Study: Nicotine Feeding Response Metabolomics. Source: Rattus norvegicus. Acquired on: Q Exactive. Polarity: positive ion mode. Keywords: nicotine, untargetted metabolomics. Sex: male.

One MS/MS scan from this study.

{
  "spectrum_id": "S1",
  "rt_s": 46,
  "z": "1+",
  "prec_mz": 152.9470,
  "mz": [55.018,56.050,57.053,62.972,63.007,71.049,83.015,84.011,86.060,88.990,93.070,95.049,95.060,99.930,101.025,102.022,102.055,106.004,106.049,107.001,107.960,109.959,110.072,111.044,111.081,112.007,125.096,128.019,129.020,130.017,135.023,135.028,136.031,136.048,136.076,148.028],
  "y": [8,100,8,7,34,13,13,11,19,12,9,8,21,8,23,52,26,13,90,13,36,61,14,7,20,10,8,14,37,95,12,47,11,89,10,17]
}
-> Not annotated.
